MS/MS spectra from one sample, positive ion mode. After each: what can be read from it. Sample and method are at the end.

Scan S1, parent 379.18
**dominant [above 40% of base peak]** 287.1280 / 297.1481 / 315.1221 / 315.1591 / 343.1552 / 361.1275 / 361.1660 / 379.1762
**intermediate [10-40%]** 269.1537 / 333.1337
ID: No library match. No formula scored well. Retention 311 s.

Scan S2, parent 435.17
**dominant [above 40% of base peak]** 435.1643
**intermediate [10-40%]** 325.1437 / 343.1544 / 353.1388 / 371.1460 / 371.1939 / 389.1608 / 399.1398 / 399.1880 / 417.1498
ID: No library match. No formula scored well. Retention 311 s.

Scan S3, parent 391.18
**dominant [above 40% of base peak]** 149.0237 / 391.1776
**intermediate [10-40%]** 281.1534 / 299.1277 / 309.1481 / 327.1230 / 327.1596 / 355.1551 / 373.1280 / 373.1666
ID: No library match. No formula scored well. Retention 312 s.

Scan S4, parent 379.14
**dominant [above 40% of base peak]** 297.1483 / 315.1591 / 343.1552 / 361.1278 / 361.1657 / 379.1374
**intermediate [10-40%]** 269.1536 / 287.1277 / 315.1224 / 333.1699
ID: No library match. No formula scored well. Retention 313 s.

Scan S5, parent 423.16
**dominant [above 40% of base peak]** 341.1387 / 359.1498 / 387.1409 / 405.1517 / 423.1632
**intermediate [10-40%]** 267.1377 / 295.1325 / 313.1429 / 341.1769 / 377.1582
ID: Reads as calcium adduct ion (CaC16H33NO7S+). This scan alone may not settle the call. Confidence 0.80. Retention 315 s.

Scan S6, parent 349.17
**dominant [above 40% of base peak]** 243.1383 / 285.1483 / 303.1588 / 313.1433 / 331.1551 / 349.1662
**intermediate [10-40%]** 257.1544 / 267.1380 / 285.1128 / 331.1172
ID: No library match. No formula scored well. Retention 317 s.

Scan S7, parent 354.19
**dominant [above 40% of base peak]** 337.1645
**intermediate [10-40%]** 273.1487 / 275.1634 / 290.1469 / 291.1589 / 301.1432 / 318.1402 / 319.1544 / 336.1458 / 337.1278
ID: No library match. No formula scored well. Retention 319 s.

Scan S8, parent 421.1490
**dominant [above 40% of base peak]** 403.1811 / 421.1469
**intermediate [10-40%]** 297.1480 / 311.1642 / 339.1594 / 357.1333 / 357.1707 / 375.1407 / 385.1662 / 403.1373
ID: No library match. No formula scored well. Retention 320 s.

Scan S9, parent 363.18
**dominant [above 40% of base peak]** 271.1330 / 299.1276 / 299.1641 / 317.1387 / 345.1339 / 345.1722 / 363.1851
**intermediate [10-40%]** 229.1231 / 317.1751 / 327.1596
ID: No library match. No formula scored well. Retention 320 s.

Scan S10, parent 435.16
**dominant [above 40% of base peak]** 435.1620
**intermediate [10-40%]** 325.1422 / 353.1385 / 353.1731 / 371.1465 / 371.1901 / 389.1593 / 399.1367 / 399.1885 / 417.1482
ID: Likely metal adduct ion. Confidence 0.54. Retention 321 s.

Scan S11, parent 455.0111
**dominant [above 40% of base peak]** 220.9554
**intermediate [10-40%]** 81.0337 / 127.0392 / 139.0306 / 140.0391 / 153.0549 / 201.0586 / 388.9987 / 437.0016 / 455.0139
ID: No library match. No formula scored well. Small ions: 153.0549 C8H9O3+, 127.0392 C6H7O3+, 81.0337 C5H5O+. Retention 323 s.

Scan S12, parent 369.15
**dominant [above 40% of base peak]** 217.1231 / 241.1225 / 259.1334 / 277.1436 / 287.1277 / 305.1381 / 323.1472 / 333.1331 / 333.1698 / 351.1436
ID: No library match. No formula scored well. Retention 324 s.

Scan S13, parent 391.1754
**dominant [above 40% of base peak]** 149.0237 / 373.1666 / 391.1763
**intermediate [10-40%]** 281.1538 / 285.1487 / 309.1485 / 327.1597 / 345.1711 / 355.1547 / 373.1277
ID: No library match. No formula scored well. Retention 325 s.

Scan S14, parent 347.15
**dominant [above 40% of base peak]** 347.1488
**intermediate [10-40%]** 157.1015 / 227.1434 / 241.1224 / 255.1384 / 283.1331 / 283.1691 / 301.1433 / 329.1388 / 329.1763
ID: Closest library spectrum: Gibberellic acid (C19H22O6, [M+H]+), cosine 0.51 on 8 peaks; too weak to name it. No formula scored well. Small ions: 157.1015 C12H13+. Retention 326 s.

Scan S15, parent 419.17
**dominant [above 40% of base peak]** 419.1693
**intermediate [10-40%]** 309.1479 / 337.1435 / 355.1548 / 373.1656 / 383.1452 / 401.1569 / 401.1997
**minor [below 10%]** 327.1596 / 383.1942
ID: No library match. No formula scored well. Retention 328 s.

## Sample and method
Source given for the study: environmental samples
Instrument: Q Exactive
Method: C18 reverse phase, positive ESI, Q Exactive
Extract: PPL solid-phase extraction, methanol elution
Material: seawater dissolved organic matter
Project: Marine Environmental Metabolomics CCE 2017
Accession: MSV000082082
